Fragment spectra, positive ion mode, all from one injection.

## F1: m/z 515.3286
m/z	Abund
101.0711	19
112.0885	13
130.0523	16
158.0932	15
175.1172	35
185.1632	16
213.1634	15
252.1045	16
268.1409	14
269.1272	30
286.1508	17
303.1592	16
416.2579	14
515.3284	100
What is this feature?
Fragments with one fitting formula: 101.0711 C4H9N2O+. Formula: undetermined. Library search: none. Observed at 0.6 min.

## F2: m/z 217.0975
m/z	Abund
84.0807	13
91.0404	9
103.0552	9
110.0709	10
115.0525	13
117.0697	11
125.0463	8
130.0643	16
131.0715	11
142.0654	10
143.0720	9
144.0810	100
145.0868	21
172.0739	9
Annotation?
Ion C12H13N2O2+, likely [M+H]+ of C12H12N2O2; structure open. Observed at 1.8 min.
Fragment ions: 103.0552 = C8H7+; 117.0697 = C9H9+; 130.0643 = C9H8N+; 142.0654 = C10H8N+; 144.0810 = C10H10N+

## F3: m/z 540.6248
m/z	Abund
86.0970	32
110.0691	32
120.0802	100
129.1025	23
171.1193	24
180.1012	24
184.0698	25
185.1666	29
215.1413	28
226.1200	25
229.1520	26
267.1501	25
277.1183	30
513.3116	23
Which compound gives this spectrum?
Fragments with one fitting formula: 86.0970 C5H12N+. Often a marker: 86.0970 (leucine or isoleucine immonium); isomers are possible. Formula: undetermined. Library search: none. Observed at 2.1 min.

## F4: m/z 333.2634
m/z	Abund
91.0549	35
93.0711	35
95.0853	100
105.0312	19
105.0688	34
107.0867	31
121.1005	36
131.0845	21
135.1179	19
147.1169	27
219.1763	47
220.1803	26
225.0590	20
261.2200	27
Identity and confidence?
Fragments with one fitting formula: 147.1169 C11H15+, 135.1179 C10H15+, 107.0867 C8H11+, 95.0853 C7H11+, 93.0711 C7H9+, 91.0549 C7H7+. Often a marker: 91.0549 (benzyl or tropylium); isomers are possible. Formula: undetermined. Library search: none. Observed at 2.4 min.

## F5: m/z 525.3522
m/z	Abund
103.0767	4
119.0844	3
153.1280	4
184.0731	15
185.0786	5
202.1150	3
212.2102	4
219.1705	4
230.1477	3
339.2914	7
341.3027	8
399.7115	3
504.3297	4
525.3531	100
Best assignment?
Fragments with one fitting formula: 153.1280 C10H17O+. Formula: undetermined. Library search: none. Observed at 4.0 min.

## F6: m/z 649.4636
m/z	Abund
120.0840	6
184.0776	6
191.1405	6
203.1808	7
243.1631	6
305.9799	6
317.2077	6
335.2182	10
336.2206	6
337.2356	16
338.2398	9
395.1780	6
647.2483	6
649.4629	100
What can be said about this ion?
Formula: undetermined. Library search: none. Observed at 4.2 min.

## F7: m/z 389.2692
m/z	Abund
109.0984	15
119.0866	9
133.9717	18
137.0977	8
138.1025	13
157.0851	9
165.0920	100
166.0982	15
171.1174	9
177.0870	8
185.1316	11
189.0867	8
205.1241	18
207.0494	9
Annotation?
Best ion formula, uncertain: C24H37O4+. Observed at 4.3 min.
Fragment ions: 119.0866 = C9H11+; 157.0851 = C8H13O3+; 165.0920 = C10H13O2+; 171.1174 = C13H15+; 185.1316 = C14H17+

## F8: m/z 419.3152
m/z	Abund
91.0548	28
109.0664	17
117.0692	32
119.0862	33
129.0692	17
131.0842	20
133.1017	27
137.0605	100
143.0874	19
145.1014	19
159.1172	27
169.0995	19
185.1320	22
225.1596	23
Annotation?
Ion C26H43O4+, likely [M+H]+ of C26H42O4; structure open. Observed at 4.8 min.
Structure candidates for C26H42O4 [M+H]+, most likely first: Maxacalcitol, C=C1C(=CC=C2CCCC3(C)C2CCC3C(C)OCCC(C)(C)O)CC(O)CC1O: 0.20; none of these: 0.80
Fragment ions: 91.0548 = C7H7+; 117.0692 = C9H9+; 119.0862 = C9H11+; 129.0692 = C10H9+; 133.1017 = C10H13+; 137.0605 = C8H9O2+; 145.1014 = C11H13+; 159.1172 = C12H15+; 185.1320 = C14H17+

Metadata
Organism: Mus musculus
MS platform: impact
Material: feces
Genotype: ApoE knockout
Dataset: ApoE-Knockout Mice Hypoxia Antibiotics
